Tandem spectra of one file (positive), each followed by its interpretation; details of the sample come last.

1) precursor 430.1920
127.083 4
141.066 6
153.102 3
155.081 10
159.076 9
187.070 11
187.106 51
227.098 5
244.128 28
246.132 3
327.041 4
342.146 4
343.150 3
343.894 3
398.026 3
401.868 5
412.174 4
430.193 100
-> Fragments with one fitting formula: 159.076 C6H11N2O3+, 153.102 C8H13N2O+, 141.066 C6H9N2O2+. Observed at 64 s.

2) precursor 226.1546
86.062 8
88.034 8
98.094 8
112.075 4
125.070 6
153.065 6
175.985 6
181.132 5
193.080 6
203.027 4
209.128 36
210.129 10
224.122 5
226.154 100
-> Tentative composition C11H20N3O2+. Observed at 49 s.

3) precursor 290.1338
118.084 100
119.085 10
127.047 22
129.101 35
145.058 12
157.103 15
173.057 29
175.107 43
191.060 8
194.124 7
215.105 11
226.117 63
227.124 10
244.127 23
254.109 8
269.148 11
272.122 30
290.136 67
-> Ion C11H20N3O6+, likely [M+H]+ of C11H19N3O6; structure open. Observed at 49 s.

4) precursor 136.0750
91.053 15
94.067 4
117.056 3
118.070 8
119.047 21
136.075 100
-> Tentative composition C8H10NO+. May be an in-source fragment. Observed at 35 s.

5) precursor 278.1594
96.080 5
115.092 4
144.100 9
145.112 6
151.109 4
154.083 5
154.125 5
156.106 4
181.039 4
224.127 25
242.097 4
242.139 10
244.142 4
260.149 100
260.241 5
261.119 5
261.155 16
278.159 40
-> Tentative composition C12H24NO6+. Observed at 53 s.
Ranked candidates for C12H23NO6 [M+H]+: 29% O=C(O)CCCCCN1CC(O)C(O)C(O)C1CO | 7% OCC(O)CC(O)C1CCC2C(O)C(O)C(CO)N12 | 64% other
Peak formulas, by exact mass: 278.159 = C12H24NO6+ precursor | 260.149 = C12H22NO5+ (H2O lost) | 242.139 = C12H20NO4+ (2 H2O lost) | 224.127 = C12H18NO3+ (3 H2O lost)

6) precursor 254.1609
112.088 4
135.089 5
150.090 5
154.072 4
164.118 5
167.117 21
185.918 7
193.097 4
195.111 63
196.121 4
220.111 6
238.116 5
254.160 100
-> [M+H]+ of C11H19N5O2; a weak lead is Verpacamide A, NC(N)=NCCCC1NC(=O)C2CCCN2C1=O or something close to it. Class: Carboxylic acids and derivatives. Observed at 47 s.
Ranked candidates for C11H19N5O2 [M+H]+: 66% Verpacamide A, NC(N)=NCCCC1NC(=O)C2CCCN2C1=O | 34% other
Peak formulas, by exact mass: 254.160 = C11H20N5O2+ precursor | 193.097 = C10H13N2O2+ (CH7N3 lost) | 167.117 = C9H15N2O+ (C2H5N3O lost) | 164.118 = C9H14N3+ (C2H6N2O2 lost) | 154.072 = C5H8N5O+ | 150.090 = C9H12NO+

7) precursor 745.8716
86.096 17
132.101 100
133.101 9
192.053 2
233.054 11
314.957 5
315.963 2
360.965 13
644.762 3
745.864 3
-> Fragments with one fitting formula: 133.101 C10H13+, 86.096 C5H12N+. Observed at 37 s.

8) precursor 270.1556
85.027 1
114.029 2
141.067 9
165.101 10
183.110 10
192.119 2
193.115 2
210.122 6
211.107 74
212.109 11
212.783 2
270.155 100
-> Tentative composition C11H20N5O3+. A better scan would help confirm this. Observed at 36 s.
Peak formulas, by exact mass: 270.155 = C11H20N5O3+ precursor | 211.107 = C10H15N2O3+ (CH5N3 lost) | 183.110 = C7H13N5O+• | 165.101 = C7H11N5+•

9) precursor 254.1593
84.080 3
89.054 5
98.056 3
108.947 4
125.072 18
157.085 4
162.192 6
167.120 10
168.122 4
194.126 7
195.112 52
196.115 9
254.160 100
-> [M+H]+ of C11H19N5O2; a weak lead is Verpacamide A, NC(N)=NCCCC1NC(=O)C2CCCN2C1=O or something close to it. Class: Carboxylic acids and derivatives. A better scan would help confirm this. Observed at 48 s.
Ranked candidates for C11H19N5O2 [M+H]+: 64% Verpacamide A, NC(N)=NCCCC1NC(=O)C2CCCN2C1=O | 36% other
Peak formulas, by exact mass: 254.160 = C11H20N5O2+ precursor | 195.112 = C10H15N2O2+ (CH5N3 lost) | 84.080 = C5H10N+

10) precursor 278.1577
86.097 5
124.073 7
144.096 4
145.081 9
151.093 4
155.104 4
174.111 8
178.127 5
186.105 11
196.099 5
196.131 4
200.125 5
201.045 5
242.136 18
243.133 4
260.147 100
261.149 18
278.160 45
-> Losses from the precursor: H2O to 260.147, 2 H2O to 242.136. Ranked ion formulas (unconfirmed): C16H24NOS+ 0.12. Observed at 54 s.

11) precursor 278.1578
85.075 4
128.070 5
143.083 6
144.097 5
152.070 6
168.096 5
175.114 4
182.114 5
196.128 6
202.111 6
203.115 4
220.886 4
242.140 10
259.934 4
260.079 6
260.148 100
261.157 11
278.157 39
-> Ion C12H24NO6+, likely [M+H]+ of C12H23NO6; structure open. A better scan would help confirm this. Observed at 53 s.
Peak formulas, by exact mass: 278.157 = C12H24NO6+ precursor | 260.148 = C12H22NO5+ (H2O lost) | 152.070 = C8H10NO2+ | 128.070 = C6H10NO2+

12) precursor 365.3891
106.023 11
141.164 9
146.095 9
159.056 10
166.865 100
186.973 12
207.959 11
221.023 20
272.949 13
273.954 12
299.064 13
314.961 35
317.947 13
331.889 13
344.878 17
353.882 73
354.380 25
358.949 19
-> Fragments with one fitting formula: 146.095 C10H12N+, 141.164 C10H21+. Observed at 42 s.

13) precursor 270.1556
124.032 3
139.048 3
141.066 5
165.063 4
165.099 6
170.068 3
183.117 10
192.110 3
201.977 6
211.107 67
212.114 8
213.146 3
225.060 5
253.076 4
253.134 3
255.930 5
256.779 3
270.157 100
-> Tentative composition C11H20N5O3+. A better scan would help confirm this. Observed at 31 s.
Peak formulas, by exact mass: 270.157 = C11H20N5O3+ precursor | 212.114 = C8H14N5O2+ (C3H6O lost) | 211.107 = C10H15N2O3+ (CH5N3 lost) | 192.110 = C5H14N5O3+ (C6H6 lost) | 170.068 = C5H8N5O2+ | 141.066 = C6H9N2O2+

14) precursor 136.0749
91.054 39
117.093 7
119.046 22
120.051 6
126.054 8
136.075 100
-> Tentative composition C8H10NO+. May be an in-source fragment. Observed at 32 s.

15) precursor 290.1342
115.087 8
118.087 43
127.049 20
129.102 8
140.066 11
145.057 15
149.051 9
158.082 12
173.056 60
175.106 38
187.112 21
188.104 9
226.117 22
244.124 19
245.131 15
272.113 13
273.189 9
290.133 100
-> Ion C11H20N3O6+, likely [M+H]+ of C11H19N3O6; structure open. Observed at 44 s.

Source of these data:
Source: Homo sapiens
Acquired on: maXis impact HD
Sample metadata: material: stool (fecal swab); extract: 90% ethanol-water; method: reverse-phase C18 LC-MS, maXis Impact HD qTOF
Title: American Gut Phase 1 - Metabolomics
